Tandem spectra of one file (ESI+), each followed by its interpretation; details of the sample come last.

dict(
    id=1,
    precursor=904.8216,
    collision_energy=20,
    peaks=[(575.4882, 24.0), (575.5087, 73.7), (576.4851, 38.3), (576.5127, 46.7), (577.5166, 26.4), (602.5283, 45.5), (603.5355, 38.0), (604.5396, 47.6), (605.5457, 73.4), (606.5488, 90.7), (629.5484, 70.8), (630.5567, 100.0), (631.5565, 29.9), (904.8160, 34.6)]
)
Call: Ion formula C57H108NO6+; adduct and structure open. Class: Glycerolipids. What was isolated is the M+2 isotope of that ion. Confidence 0.95. RT = 9.4 min

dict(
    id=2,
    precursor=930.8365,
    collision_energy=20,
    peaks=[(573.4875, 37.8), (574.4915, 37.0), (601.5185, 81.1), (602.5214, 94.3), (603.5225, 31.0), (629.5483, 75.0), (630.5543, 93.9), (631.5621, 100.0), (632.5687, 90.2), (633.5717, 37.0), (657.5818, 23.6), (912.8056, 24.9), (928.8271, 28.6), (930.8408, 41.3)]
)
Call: Ion formula C59H110NO6+; adduct and structure open. Class: Glycerolipids. What was isolated is the M+2 isotope of that ion. Confidence 0.95. RT = 9.4 min

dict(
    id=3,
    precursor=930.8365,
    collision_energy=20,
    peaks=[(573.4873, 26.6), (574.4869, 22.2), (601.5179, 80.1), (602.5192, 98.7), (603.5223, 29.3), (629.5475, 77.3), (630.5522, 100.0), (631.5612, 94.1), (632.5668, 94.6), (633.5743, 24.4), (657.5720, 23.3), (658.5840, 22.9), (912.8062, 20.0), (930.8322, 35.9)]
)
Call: Ion formula C59H110NO6+; adduct and structure open. What was isolated is the M+2 isotope of that ion. RT = 9.4 min

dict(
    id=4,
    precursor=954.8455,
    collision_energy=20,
    peaks=[(599.5017, 45.8, "C39H67O4+"), (600.5065, 22.0), (601.5153, 20.1), (627.5364, 36.3, "C41H71O4+"), (628.5370, 23.4), (629.5571, 34.4), (630.5583, 11.8), (655.5645, 35.9, "C43H75O4+"), (656.5615, 16.2, "C42H74NO4+"), (657.5784, 100.0, "C43H77O4+"), (658.5803, 44.3), (659.5947, 21.7, "C43H79O4+"), (937.7975, 16.4), (954.8446, 46.6, "C61H112NO6+ (precursor)")]
)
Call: Ion formula C61H112NO6+; adduct and structure open. A better scan would help confirm this. Confidence 0.97. RT = 9.4 min

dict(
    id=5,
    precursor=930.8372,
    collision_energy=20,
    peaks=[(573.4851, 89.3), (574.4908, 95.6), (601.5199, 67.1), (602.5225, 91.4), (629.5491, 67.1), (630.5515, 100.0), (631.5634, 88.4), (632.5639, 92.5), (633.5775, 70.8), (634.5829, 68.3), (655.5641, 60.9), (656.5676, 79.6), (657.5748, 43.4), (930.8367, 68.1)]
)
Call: Ion formula C59H110NO6+; adduct and structure open. What was isolated is the M+2 isotope of that ion. RT = 9.4 min

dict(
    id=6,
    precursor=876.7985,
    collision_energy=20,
    peaks=[(109.1014, 8.5, "C8H13+"), (239.2302, 10.2), (263.2332, 14.0), (551.6274, 8.5), (575.5065, 88.1, "C37H67O4+"), (576.4900, 25.3), (577.5042, 39.6, "C36H67NO4+•"), (578.4790, 29.4, "C35H64NO5+"), (579.5428, 100.0), (580.5319, 26.0, "C36H70NO4+"), (603.5322, 60.0, "C39H71O4+"), (603.5622, 17.4, "C39H73NO3+•"), (604.5476, 62.6, "C35H74NO6+"), (605.5319, 26.8)]
)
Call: Ion formula C55H106NO6+; adduct and structure open. Class: Glycerolipids. Confidence 0.99. RT = 9.3 min

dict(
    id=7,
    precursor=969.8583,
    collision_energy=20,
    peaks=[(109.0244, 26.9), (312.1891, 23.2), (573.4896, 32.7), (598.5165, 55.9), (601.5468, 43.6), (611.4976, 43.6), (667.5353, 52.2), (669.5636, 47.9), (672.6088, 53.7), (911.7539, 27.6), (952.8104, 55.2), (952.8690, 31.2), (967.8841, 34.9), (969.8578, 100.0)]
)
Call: Ion formula C61H113N2O6+; adduct and structure open. This ion alone may not settle the call. RT = 9.4 min

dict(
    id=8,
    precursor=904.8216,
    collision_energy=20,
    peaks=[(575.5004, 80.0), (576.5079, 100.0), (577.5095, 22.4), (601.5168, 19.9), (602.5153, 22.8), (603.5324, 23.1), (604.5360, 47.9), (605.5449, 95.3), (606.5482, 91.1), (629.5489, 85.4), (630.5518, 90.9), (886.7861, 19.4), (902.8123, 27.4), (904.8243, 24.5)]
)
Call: Ion formula C57H108NO6+; adduct and structure open. Class: Glycerolipids. What was isolated is the M+2 isotope of that ion. Confidence 0.95. RT = 9.4 min

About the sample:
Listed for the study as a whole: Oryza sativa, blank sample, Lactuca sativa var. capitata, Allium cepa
MS platform: Waters Xevo G2 Q-Tof
Sample metadata: organism: Brassica napus; tissue: seed
Dataset: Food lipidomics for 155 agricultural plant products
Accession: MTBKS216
